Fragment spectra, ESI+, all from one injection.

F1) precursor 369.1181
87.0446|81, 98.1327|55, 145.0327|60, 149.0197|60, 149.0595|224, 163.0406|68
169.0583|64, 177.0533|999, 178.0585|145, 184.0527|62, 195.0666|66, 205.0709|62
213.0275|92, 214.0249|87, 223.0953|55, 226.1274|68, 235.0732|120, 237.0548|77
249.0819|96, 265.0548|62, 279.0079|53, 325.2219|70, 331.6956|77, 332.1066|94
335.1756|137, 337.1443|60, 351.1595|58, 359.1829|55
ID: Main product ions: 237.0548 C15H9O3+, 177.0533 C10H9O3+, 149.0595 C9H9O2+, 87.0446 C4H7O2+. C17H21O9+; most likely C17H20O9 as [M+H]+. No structure assigned. Confidence 0.80. It comes off at 2.8 min.
Possible structures for C17H20O9 [M+H]+ (probability): 3-O-Feruloylquinic acid, COc1cc(C=CC(=O)OC2CC(O)(C(=O)O)CC(O)C2O)ccc1O (0.10); not listed (0.90)

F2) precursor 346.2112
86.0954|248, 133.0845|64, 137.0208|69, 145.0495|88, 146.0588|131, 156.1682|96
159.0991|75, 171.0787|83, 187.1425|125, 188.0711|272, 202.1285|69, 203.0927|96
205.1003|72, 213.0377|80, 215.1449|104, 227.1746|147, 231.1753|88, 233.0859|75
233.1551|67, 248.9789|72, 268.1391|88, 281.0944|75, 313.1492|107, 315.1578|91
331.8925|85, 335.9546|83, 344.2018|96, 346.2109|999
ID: Tentative composition C19H28N3O3+. The call may need more than this one scan. It comes off at 2.9 min.

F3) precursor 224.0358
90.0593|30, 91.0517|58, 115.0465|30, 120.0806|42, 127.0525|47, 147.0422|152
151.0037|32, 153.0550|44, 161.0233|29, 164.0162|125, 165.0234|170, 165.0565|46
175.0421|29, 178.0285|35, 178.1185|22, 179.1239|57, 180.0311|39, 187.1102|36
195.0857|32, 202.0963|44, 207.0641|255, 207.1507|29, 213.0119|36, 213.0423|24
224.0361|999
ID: By mass alone: 120.0806 C8H10N+. Often a marker: 120.0806 (phenylalanine immonium); isomers are possible. It comes off at 3.0 min.

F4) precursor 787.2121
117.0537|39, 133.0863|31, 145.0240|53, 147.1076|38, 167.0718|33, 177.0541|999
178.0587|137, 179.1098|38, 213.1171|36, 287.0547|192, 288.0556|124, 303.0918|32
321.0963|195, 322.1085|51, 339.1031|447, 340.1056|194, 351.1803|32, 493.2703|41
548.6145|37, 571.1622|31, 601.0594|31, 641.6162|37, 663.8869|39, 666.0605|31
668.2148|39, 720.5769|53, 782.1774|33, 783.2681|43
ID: Fragments: 321.0963 C16H17O7+, 287.0547 C15H11O6+, 177.0541 C10H9O3+. Tentative composition C37H39O19+. Likely class: Flavonoids. Confidence 0.87. It comes off at 3.1 min.
Possible structures for C37H38O19 [M+H]+ (probability): COc1cc(C=CC(=O)OCC2OC(OC3C(Oc4c(-c5ccc(O)cc5)oc5cc(O)cc(O)c5c4=O)OC(CO)C(O)C3O)C(O)C(O)C2O)ccc1O (0.07); COc1cc(C=CC(=O)OC2C(Oc3c(-c4ccc(O)cc4)oc4cc(O)cc(O)c4c3=O)OC(CO)C(O)C2OC2OC(CO)C(O)C(O)C2O)ccc1O (0.03); not listed (0.90)

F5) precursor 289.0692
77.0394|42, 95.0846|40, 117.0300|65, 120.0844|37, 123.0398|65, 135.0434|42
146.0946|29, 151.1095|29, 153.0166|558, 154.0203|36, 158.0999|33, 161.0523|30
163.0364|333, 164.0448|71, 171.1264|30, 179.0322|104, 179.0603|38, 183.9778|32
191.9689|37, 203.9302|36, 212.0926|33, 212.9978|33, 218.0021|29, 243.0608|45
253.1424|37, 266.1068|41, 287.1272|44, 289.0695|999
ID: By mass alone: 95.0846 C7H11+, 77.0394 C6H5+. Formula candidates: C10H14ClN4O4+ (62% of fragment height). It comes off at 3.6 min.

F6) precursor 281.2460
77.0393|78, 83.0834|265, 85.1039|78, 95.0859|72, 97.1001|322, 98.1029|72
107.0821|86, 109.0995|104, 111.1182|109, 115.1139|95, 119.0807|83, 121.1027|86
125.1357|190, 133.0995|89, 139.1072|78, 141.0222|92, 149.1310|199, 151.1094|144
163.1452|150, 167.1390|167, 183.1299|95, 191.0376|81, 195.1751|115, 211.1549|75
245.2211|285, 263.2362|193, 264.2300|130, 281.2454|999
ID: Losses from the precursor: H2O to 263.2362. Tentative composition C18H33O2+. It comes off at 4.9 min.

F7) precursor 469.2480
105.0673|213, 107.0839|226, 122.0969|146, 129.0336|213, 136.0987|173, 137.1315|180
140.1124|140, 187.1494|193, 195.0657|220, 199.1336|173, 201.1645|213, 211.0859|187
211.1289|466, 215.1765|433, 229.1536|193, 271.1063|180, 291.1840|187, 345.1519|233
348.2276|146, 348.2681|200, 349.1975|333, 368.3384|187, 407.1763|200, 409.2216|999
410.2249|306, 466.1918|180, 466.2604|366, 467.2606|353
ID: By mass alone: 137.1315 C10H17+, 122.0969 C8H12N+. It comes off at 5.6 min.

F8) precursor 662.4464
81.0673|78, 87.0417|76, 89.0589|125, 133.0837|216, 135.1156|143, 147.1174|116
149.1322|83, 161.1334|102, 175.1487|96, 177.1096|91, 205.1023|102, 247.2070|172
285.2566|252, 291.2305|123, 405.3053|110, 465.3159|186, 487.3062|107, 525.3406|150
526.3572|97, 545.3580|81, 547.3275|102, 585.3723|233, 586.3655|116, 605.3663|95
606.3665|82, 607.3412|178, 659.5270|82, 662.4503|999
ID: By mass alone: 149.1322 C11H17+, 147.1174 C11H15+, 89.0589 C4H9O2+. Often a marker: 89.0589 (polyethylene glycol unit); isomers are possible. It comes off at 6.8 min.

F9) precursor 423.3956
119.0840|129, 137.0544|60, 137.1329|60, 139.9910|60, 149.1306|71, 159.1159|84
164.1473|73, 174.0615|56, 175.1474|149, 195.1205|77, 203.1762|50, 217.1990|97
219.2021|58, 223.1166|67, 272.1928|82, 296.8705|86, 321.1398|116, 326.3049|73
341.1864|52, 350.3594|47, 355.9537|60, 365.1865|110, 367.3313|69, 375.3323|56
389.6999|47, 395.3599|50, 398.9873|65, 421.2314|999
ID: By mass alone: 159.1159 C12H15+, 137.1329 C10H17+. It comes off at 10.4 min.

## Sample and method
Sample origin: Homo sapiens
Mass spectrometer: maXis
Study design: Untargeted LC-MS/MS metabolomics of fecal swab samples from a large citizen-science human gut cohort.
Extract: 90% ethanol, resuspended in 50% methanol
Clinical group: unhealthy (not otherwise specified)
Material: feces
Dataset: AmericanGut3K dataset
Tags: Fecal
Accession: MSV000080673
